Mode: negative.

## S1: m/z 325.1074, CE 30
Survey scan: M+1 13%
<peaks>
<Peak mz="111.0198" intensity="1" ion="C4H3N2O2-"/>
<Peak mz="124.0073" intensity="3" ion="C2H6NO3S- taurine"/>
<Peak mz="178.9203" intensity="1"/>
<Peak mz="195.0444" intensity="2" ion="C5H11N2O4S- from *NCCC(=O)NCCS(=O)(=O)O"/>
<Peak mz="223.0393" intensity="3" ion="C6H11N2O5S- from *C(=O)NCCC(=O)NCCS(=O)(=O)O"/>
<Peak mz="307.0961" intensity="1" ion="C11H19N2O6S- (H2O lost)"/>
<Peak mz="325.1071" intensity="100" ion="C11H21N2O7S- precursor"/>
</peaks>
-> Likely CC(C)(CO)C(O)C(=O)NCCC(=O)NCCS(=O)(=O)O (C11H22N2O7S, [M-H]-). Class: Carboxylic acids and derivatives. Elutes at 1.4 min.
Chance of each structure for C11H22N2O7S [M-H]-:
- CC(C)(CO)C(O)C(=O)NCCC(=O)NCCS(=O)(=O)O 0.79
- not listed 0.21

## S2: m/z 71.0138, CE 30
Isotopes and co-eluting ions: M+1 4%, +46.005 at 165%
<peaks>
<Peak mz="41.0033" intensity="25" ion="C2HO- (CH2O lost)"/>
<Peak mz="43.0189" intensity="13" ion="C2H3O- (CO lost)"/>
<Peak mz="47.4296" intensity="3"/>
<Peak mz="52.9391" intensity="3"/>
<Peak mz="71.0138" intensity="100" ion="C3H3O2- precursor"/>
</peaks>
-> Composition C3H3O2-; not identified further. Elutes at 1.4 min.
Chance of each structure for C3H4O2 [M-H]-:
- Acrylic acid, C=CC(=O)O 0.17
- not listed 0.83

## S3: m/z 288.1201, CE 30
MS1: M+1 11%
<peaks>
<Peak mz="74.0247" intensity="7" ion="C2H4NO2-"/>
<Peak mz="116.0717" intensity="7" ion="C5H10NO2-"/>
<Peak mz="183.1143" intensity="4" ion="C9H15N2O2-"/>
<Peak mz="209.0936" intensity="6" ion="C10H13N2O3- (CH5NO3 lost)"/>
<Peak mz="214.1562" intensity="5"/>
<Peak mz="226.1561" intensity="8"/>
<Peak mz="253.0831" intensity="100" ion="C11H13N2O5- (H2O + NH3 lost)"/>
<Peak mz="258.1462" intensity="14"/>
<Peak mz="270.1104" intensity="11" ion="C11H16N3O5- (H2O lost)"/>
</peaks>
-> Tentatively Asp-Gly-Val, CC(C)C(NC(=O)CNC(=O)C(N)CC(=O)O)C(=O)O or a related isomer (C11H19N3O6, [M-H]-). Class: Polypeptides. Elutes at 1.5 min.
Chance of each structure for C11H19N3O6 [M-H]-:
- Asp-Gly-Val, CC(C)C(NC(=O)CNC(=O)C(N)CC(=O)O)C(=O)O 0.66
- not listed 0.34

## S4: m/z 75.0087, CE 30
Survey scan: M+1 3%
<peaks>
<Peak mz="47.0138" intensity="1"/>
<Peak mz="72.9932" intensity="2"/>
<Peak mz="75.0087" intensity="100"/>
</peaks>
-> Composition C2H3O3-; not identified further. May be an in-source fragment. Elutes at 1.5 min.

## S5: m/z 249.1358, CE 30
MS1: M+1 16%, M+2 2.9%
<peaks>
<Peak mz="67.0301" intensity="17" ion="C3H3N2-"/>
<Peak mz="93.0459" intensity="6" ion="C5H5N2-"/>
<Peak mz="168.0900" intensity="6"/>
<Peak mz="169.0982" intensity="100" ion="C8H13N2O2- (C4H4N2 lost)"/>
<Peak mz="181.0983" intensity="11" ion="C9H13N2O2- (C3H4N2 lost)"/>
<Peak mz="206.1295" intensity="9" ion="C11H16N3O- (HNCO lost)"/>
<Peak mz="249.1356" intensity="44" ion="C12H17N4O2- precursor"/>
</peaks>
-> Tentatively Cyclo(histidyl-leucyl), CC(C)CC1NC(=O)C(Cc2cnc[nH]2)NC1=O or a related isomer (C12H18N4O2, [M-H]-). Class: Carboxylic acids and derivatives. Elutes at 1.5 min.
Chance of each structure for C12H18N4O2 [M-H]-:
- Cyclo(histidyl-leucyl), CC(C)CC1NC(=O)C(Cc2cnc[nH]2)NC1=O 0.66
- not listed 0.34

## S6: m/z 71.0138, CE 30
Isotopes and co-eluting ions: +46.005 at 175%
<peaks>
<Peak mz="41.0033" intensity="27" ion="C2HO- (CH2O lost)"/>
<Peak mz="43.0190" intensity="16" ion="C2H3O- (CO lost)"/>
<Peak mz="44.9981" intensity="5" ion="CHO2- (C2H2 lost)"/>
<Peak mz="71.0138" intensity="100" ion="C3H3O2- precursor"/>
</peaks>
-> Likely formula C3H4O2 ([M-H]-, ion C3H3O2-). Elutes at 1.5 min.
Chance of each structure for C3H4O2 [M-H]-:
- Acrylic acid, C=CC(=O)O 0.36
- not listed 0.64

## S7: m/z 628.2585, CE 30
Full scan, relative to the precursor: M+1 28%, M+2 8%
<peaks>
<Peak mz="128.0354" intensity="6" ion="C5H6NO3-"/>
<Peak mz="185.0567" intensity="6" ion="C7H9N2O4-"/>
<Peak mz="228.0993" intensity="11"/>
<Peak mz="355.1236" intensity="5"/>
<Peak mz="398.1678" intensity="50"/>
<Peak mz="465.2104" intensity="5" ion="C20H29N6O7-"/>
<Peak mz="509.1999" intensity="23" ion="C21H29N6O9-"/>
<Peak mz="566.2217" intensity="8" ion="C23H32N7O10- (C2H6O2 lost)"/>
<Peak mz="584.2316" intensity="100" ion="C23H34N7O11- (C2H4O lost)"/>
<Peak mz="585.2324" intensity="6"/>
<Peak mz="628.2592" intensity="16" ion="C25H38N7O12- precursor"/>
</peaks>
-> Likely formula C25H39N7O12 ([M-H]-, ion C25H38N7O12-). Elutes at 1.5 min.

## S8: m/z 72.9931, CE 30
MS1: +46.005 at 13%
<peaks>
<Peak mz="44.9982" intensity="20" ion="CHO2- (CO lost)"/>
<Peak mz="65.7628" intensity="2"/>
<Peak mz="68.3465" intensity="2"/>
<Peak mz="72.9931" intensity="100" ion="C2HO3- precursor"/>
</peaks>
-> Likely formula C2H2O3 ([M-H]-, ion C2HO3-). A better scan would help confirm this. Elutes at 1.5 min.
Chance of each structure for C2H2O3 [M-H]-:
- glyoxylate, O=CC(=O)O 0.38
- 3-hydroxyoxiran-2-one, O=C1OC1O 0.04
- 2,4-dioxabicyclo[1.1.0]butan-1-ol, OC12OC1O2 0.04
- not listed 0.54

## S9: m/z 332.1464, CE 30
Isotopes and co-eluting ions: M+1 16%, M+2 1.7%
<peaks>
<Peak mz="104.0354" intensity="13" ion="C3H6NO3-"/>
<Peak mz="115.0037" intensity="25" ion="C4H3O4-"/>
<Peak mz="116.0717" intensity="35" ion="C5H10NO2-"/>
<Peak mz="128.0352" intensity="100" ion="C5H6NO3-"/>
<Peak mz="132.0299" intensity="13" ion="C4H6NO4-"/>
<Peak mz="185.0565" intensity="21" ion="C7H9N2O4-"/>
<Peak mz="186.1242" intensity="36" ion="C8H16N3O2-"/>
<Peak mz="215.0669" intensity="25" ion="C8H11N2O5-"/>
<Peak mz="216.1348" intensity="37" ion="C9H18N3O3-"/>
<Peak mz="217.1202" intensity="17" ion="C9H17N2O4-"/>
<Peak mz="227.1036" intensity="23" ion="C10H15N2O4-"/>
<Peak mz="284.1263" intensity="16"/>
<Peak mz="314.1352" intensity="14" ion="C13H20N3O6- (H2O lost)"/>
<Peak mz="332.1462" intensity="41" ion="C13H22N3O7- precursor"/>
</peaks>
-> Tentatively Ser-Glu-Val, CC(C)C(NC(=O)C(CCC(=O)O)NC(=O)C(N)CO)C(=O)O or a related isomer (C13H23N3O7, [M-H]-). Elutes at 1.6 min.
Chance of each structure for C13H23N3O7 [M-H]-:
- Ser-Glu-Val, CC(C)C(NC(=O)C(CCC(=O)O)NC(=O)C(N)CO)C(=O)O 0.37
- Val-Glu-Ser, CC(C)C(N)C(=O)NC(CCC(=O)O)C(=O)NC(CO)C(=O)O 0.04
- not listed 0.59

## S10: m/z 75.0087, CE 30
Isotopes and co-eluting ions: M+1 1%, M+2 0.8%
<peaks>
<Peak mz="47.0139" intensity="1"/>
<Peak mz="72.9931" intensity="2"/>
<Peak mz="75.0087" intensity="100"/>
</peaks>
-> Composition C2H3O3-; not identified further. May be an in-source fragment. Elutes at 1.6 min.

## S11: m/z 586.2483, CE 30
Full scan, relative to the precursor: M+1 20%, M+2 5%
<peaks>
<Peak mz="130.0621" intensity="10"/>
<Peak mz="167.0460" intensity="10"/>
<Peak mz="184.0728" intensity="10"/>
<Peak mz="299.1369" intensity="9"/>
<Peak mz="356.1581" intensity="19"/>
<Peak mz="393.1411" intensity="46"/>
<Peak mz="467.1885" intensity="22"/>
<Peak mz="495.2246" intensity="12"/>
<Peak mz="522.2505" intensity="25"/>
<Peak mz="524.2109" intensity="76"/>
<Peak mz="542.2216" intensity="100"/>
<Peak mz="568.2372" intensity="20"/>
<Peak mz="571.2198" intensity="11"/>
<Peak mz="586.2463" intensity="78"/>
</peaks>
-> Neutral losses: H2O to 568.2372. Formula: undetermined. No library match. Elutes at 1.6 min.

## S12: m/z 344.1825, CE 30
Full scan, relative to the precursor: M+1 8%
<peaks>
<Peak mz="102.0560" intensity="28" ion="C4H8NO2-"/>
<Peak mz="114.0198" intensity="12" ion="C4H4NO3-"/>
<Peak mz="116.0718" intensity="10" ion="C5H10NO2-"/>
<Peak mz="128.0354" intensity="100" ion="C5H6NO3-"/>
<Peak mz="146.0461" intensity="31" ion="C5H8NO4-"/>
<Peak mz="150.0423" intensity="15"/>
<Peak mz="197.1292" intensity="19" ion="C10H17N2O2-"/>
<Peak mz="215.1399" intensity="55" ion="C10H19N2O3-"/>
<Peak mz="228.1708" intensity="14" ion="C11H22N3O2-"/>
<Peak mz="229.1747" intensity="15"/>
<Peak mz="256.2027" intensity="9" ion="C13H26N3O2- (C2O4 lost)"/>
<Peak mz="298.0502" intensity="27"/>
<Peak mz="300.1935" intensity="45" ion="C14H26N3O4- (CO2 lost)"/>
<Peak mz="344.1819" intensity="65" ion="C15H26N3O6- precursor"/>
</peaks>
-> Ion formula probably C15H26N3O6-. Elutes at 1.6 min.

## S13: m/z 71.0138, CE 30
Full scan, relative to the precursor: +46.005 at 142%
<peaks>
<Peak mz="41.0033" intensity="20" ion="C2HO- (CH2O lost)"/>
<Peak mz="43.0189" intensity="14" ion="C2H3O- (CO lost)"/>
<Peak mz="71.0138" intensity="100" ion="C3H3O2- precursor"/>
</peaks>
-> Tentatively Acrylic acid, C=CC(=O)O (C3H4O2, [M-H]-). Elutes at 1.6 min.
Chance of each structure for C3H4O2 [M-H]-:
- Acrylic acid, C=CC(=O)O 0.59
- not listed 0.41

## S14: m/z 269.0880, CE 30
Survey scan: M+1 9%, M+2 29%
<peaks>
<Peak mz="89.0243" intensity="100" ion="C3H5O3-"/>
</peaks>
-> Composition C9H17O9-; not identified further. A better scan would help confirm this. Elutes at 1.6 min.

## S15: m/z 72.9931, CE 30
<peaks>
<Peak mz="44.9981" intensity="12" ion="CHO2- (CO lost)"/>
<Peak mz="45.4249" intensity="2"/>
<Peak mz="52.2061" intensity="2"/>
<Peak mz="52.3718" intensity="2"/>
<Peak mz="56.3360" intensity="2"/>
<Peak mz="67.0373" intensity="2"/>
<Peak mz="72.9931" intensity="100" ion="C2HO3- precursor"/>
</peaks>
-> Composition C2HO3-; not identified further. Elutes at 1.6 min.
Chance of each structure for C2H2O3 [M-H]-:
- glyoxylate, O=CC(=O)O 0.21
- not listed 0.79

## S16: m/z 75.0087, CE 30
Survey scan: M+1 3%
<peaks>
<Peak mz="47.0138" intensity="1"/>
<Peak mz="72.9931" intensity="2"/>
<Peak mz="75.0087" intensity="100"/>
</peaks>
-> Composition C2H3O3-; not identified further. May be an in-source fragment. Elutes at 1.6 min.

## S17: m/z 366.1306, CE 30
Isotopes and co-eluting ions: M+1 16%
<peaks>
<Peak mz="73.0406" intensity="9" ion="C2H5N2O-"/>
<Peak mz="74.0248" intensity="14" ion="C2H4NO2-"/>
<Peak mz="102.0562" intensity="18" ion="C4H8NO2-"/>
<Peak mz="113.0356" intensity="25" ion="C4H5N2O2-"/>
<Peak mz="119.0500" intensity="5" ion="C8H7O-"/>
<Peak mz="128.0354" intensity="100" ion="C5H6NO3-"/>
<Peak mz="146.0460" intensity="40" ion="C5H8NO4-"/>
<Peak mz="167.0471" intensity="14" ion="C7H7N2O3-"/>
<Peak mz="216.0993" intensity="12" ion="C8H14N3O4-"/>
<Peak mz="219.0765" intensity="20" ion="C11H11N2O3-"/>
<Peak mz="237.0879" intensity="93" ion="C11H13N2O4-"/>
<Peak mz="273.0872" intensity="43" ion="C14H13N2O4- (C2H7NO3 lost)"/>
<Peak mz="322.1413" intensity="37" ion="C15H20N3O5- (CO2 lost)"/>
<Peak mz="366.1296" intensity="37" ion="C16H20N3O7- precursor"/>
</peaks>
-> Tentatively Gly-Tyr-Glu, NCC(=O)NC(Cc1ccc(O)cc1)C(=O)NC(CCC(=O)O)C(=O)O or a related isomer (C16H21N3O7, [M-H]-). Elutes at 1.6 min.
Chance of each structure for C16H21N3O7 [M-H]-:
- Gly-Tyr-Glu, NCC(=O)NC(Cc1ccc(O)cc1)C(=O)NC(CCC(=O)O)C(=O)O 0.64
- not listed 0.36

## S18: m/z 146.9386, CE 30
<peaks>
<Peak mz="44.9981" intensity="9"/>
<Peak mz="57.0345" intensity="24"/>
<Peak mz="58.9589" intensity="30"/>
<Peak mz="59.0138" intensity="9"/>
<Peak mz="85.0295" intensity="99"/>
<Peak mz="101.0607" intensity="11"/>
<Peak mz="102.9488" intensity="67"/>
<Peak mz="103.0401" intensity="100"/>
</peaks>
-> Probably not a sample metabolite as such: iron adduct ion, FeC2H3O4-. A better scan would help confirm this. The spectrum may be mixed. Elutes at 1.7 min.

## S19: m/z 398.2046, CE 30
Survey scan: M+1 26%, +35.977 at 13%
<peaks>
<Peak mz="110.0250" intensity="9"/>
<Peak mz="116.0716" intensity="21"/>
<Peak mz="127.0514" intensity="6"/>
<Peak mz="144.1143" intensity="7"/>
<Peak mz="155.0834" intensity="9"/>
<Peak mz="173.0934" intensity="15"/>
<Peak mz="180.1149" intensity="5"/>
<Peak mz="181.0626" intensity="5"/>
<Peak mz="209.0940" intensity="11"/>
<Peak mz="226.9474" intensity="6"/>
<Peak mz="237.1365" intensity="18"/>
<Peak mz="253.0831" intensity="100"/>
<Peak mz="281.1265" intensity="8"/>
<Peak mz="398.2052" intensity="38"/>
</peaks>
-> Small ions: 173.0934 C7H13N2O3-, 144.1143 C6H14N3O-, 127.0514 C5H7N2O2-, 116.0716 C5H10NO2-, 110.0250 C5H4NO2-. Candidate ion formulas, none certain: C17H28N5O6-, score 0.40. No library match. Elutes at 1.7 min.

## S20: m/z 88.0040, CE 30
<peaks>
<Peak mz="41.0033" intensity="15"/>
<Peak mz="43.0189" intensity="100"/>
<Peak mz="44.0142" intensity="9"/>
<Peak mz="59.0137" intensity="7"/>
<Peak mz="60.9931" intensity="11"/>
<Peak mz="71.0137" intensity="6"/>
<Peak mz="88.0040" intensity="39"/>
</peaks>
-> Composition C2H2NO3-; not identified further. Some main peaks are unassigned, so the spectrum may be mixed. Elutes at 1.7 min.

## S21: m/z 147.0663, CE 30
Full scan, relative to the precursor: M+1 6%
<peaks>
<Peak mz="44.9982" intensity="5" ion="CHO2-"/>
<Peak mz="57.0345" intensity="10" ion="C3H5O- (C3H6O3 lost)"/>
<Peak mz="58.9589" intensity="25"/>
<Peak mz="59.0138" intensity="8" ion="C2H3O2- (C4H8O2 lost)"/>
<Peak mz="85.0295" intensity="36" ion="C4H5O2- (C2H6O2 lost)"/>
<Peak mz="99.0088" intensity="3" ion="C4H3O3- (C2H8O lost)"/>
<Peak mz="100.9330" intensity="3"/>
<Peak mz="101.0608" intensity="4" ion="C5H9O2- (CH2O2 lost)"/>
<Peak mz="102.9488" intensity="59"/>
<Peak mz="103.0400" intensity="38" ion="C4H7O3- (C2H4O lost)"/>
<Peak mz="147.0663" intensity="100" ion="C6H11O4- precursor"/>
</peaks>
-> Composition C6H11O4-; not identified further. Elutes at 1.7 min.

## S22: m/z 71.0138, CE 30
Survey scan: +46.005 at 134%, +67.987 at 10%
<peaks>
<Peak mz="41.0033" intensity="26" ion="C2HO- (CH2O lost)"/>
<Peak mz="43.0190" intensity="14" ion="C2H3O- (CO lost)"/>
<Peak mz="49.0759" intensity="4"/>
<Peak mz="53.2319" intensity="4"/>
<Peak mz="63.0682" intensity="4"/>
<Peak mz="71.0138" intensity="100" ion="C3H3O2- precursor"/>
</peaks>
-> Ion formula probably C3H3O2-. Elutes at 1.7 min.

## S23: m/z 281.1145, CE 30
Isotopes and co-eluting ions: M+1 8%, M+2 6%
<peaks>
<Peak mz="73.0407" intensity="37" ion="C2H5N2O-"/>
<Peak mz="74.0248" intensity="15" ion="C2H4NO2-"/>
<Peak mz="119.0504" intensity="8" ion="C8H7O-"/>
<Peak mz="131.0462" intensity="8" ion="C4H7N2O3-"/>
<Peak mz="141.0671" intensity="6" ion="C6H9N2O2-"/>
<Peak mz="163.0400" intensity="6" ion="C9H7O3-"/>
<Peak mz="176.9049" intensity="7"/>
<Peak mz="180.0667" intensity="51" ion="C9H10NO3-"/>
<Peak mz="193.0983" intensity="25" ion="C10H13N2O2- (C3H4O3 lost)"/>
<Peak mz="237.0882" intensity="100" ion="C11H13N2O4- (C2H4O lost)"/>
<Peak mz="281.1142" intensity="14" ion="C13H17N2O5- precursor"/>
</peaks>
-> [M-H]- of C13H18N2O5; probably Thr-Tyr, CC(O)C(N)C(=O)NC(Cc1ccc(O)cc1)C(=O)O or a near isomer. Class: Carboxylic acids and derivatives. Elutes at 1.7 min.
Chance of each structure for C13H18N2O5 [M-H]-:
- Thr-Tyr, CC(O)C(N)C(=O)NC(Cc1ccc(O)cc1)C(=O)O 0.74
- not listed 0.26

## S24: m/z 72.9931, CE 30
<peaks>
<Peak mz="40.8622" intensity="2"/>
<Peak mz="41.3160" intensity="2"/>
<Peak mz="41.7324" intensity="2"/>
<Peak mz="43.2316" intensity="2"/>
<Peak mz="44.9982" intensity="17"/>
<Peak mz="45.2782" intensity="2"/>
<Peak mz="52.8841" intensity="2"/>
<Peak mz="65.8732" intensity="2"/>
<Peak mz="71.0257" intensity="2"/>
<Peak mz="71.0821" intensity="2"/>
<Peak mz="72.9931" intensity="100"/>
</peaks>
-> Likely formula C2H2O3 ([M-H]-, ion C2HO3-). Elutes at 1.7 min.

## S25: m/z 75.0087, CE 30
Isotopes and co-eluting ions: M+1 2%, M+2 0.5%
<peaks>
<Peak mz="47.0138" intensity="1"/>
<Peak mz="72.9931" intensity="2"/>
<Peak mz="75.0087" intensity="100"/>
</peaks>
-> Composition C2H3O3-; not identified further. May be an in-source fragment. Elutes at 1.7 min.

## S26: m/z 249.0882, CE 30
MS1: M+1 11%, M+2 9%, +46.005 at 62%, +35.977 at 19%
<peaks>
<Peak mz="112.0279" intensity="4"/>
<Peak mz="113.0356" intensity="100" ion="C4H5N2O2-"/>
<Peak mz="119.0502" intensity="21" ion="C8H7O-"/>
<Peak mz="219.0776" intensity="64" ion="C11H11N2O3- (CH2O lost)"/>
</peaks>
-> [M-H]- of C12H14N2O4; probably Cyclo-(D-seryl-tyrosyl), O=C1NC(Cc2ccc(O)cc2)C(=O)NC1CO or a near isomer. Class: Carboxylic acids and derivatives. Elutes at 1.7 min.
Chance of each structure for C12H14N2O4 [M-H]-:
- Cyclo-(D-seryl-tyrosyl), O=C1NC(Cc2ccc(O)cc2)C(=O)NC1CO 0.71
- not listed 0.29

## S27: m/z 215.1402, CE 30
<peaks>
<Peak mz="68.0504" intensity="3" ion="C4H6N-"/>
<Peak mz="86.0246" intensity="2" ion="C3H4NO2-"/>
<Peak mz="116.0716" intensity="19" ion="C5H10NO2- (C5H9NO lost)"/>
<Peak mz="125.8731" intensity="6"/>
<Peak mz="126.0200" intensity="3"/>
<Peak mz="127.8702" intensity="8"/>
<Peak mz="171.1504" intensity="43" ion="C9H19N2O- (CO2 lost)"/>
<Peak mz="178.9202" intensity="6"/>
<Peak mz="215.1402" intensity="100" ion="C10H19N2O3- precursor"/>
</peaks>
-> Tentatively Valylvaline, CC(C)C(N)C(=O)NC(C(=O)O)C(C)C or a related isomer (C10H20N2O3, [M-H]-). Class: Carboxylic acids and derivatives. The spectrum may be mixed. Elutes at 1.7 min.
Chance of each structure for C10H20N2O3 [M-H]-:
- Valylvaline, CC(C)C(N)C(=O)NC(C(=O)O)C(C)C 0.60
- 2-(2-aminopentanoylamino)-3-methylbutanoic acid, CCCC(N)C(=O)NC(C(=O)O)C(C)C 0.10
- 2-[[(2S)-2-amino-3-methylbutanoyl]amino]pentanoic acid, CCCC(NC(=O)C(N)C(C)C)C(=O)O 0.03
- not listed 0.27

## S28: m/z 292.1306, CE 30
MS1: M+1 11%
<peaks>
<Peak mz="91.0553" intensity="8" ion="C7H7-"/>
<Peak mz="127.0514" intensity="54" ion="C5H7N2O2-"/>
<Peak mz="128.0352" intensity="7" ion="C5H6NO3-"/>
<Peak mz="130.0874" intensity="50" ion="C6H12NO2-"/>
<Peak mz="138.0670" intensity="25" ion="C6H8N3O-"/>
<Peak mz="145.0621" intensity="35" ion="C5H9N2O3-"/>
<Peak mz="156.0779" intensity="50" ion="C6H10N3O2-"/>
<Peak mz="163.0877" intensity="6" ion="C9H11N2O-"/>
<Peak mz="213.1035" intensity="11" ion="C13H13N2O- (CH5NO3 lost)"/>
<Peak mz="230.1300" intensity="21" ion="C13H16N3O- (CH2O3 lost)"/>
<Peak mz="231.1143" intensity="22" ion="C13H15N2O2- (CH3NO2 lost)"/>
<Peak mz="248.1404" intensity="15" ion="C13H18N3O2- (CO2 lost)"/>
<Peak mz="274.1199" intensity="75" ion="C14H16N3O3- (H2O lost)"/>
<Peak mz="292.1301" intensity="100" ion="C14H18N3O4- precursor"/>
</peaks>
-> [M-H]- of C14H19N3O4; probably Phe-Gln, NC(=O)CCC(NC(=O)C(N)Cc1ccccc1)C(=O)O or a near isomer. Class: Carboxylic acids and derivatives. Elutes at 1.7 min.
Chance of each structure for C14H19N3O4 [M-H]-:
- Phe-Gln, NC(=O)CCC(NC(=O)C(N)Cc1ccccc1)C(=O)O 0.87
- not listed 0.13

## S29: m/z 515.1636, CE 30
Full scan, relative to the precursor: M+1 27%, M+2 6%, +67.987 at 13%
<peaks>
<Peak mz="128.0354" intensity="97" ion="C5H6NO3-"/>
<Peak mz="146.0461" intensity="10" ion="C5H8NO4-"/>
<Peak mz="195.0779" intensity="4" ion="C9H11N2O3-"/>
<Peak mz="213.0880" intensity="4" ion="C9H13N2O4-"/>
<Peak mz="226.9476" intensity="5"/>
<Peak mz="239.0674" intensity="100" ion="C10H11N2O5-"/>
<Peak mz="257.0778" intensity="37" ion="C10H13N2O6-"/>
<Peak mz="368.1080" intensity="6"/>
<Peak mz="386.1212" intensity="15" ion="C15H20N3O9-"/>
<Peak mz="515.1616" intensity="17" ion="C20H27N4O12- precursor"/>
</peaks>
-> Ion formula probably C20H27N4O12-. Elutes at 1.7 min.

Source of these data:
Organism: Lacticaseibacillus casei
Acquired on: Thermo Orbitrap Exploris 120
Method: negative ion mode, reversed phase
Genotype: wild type
Treatment: hydrogen peroxide oxidative stress
Dose: 1.5 mM
Material: bacterial cells
Time: 2 hours
Medium: MRS
Data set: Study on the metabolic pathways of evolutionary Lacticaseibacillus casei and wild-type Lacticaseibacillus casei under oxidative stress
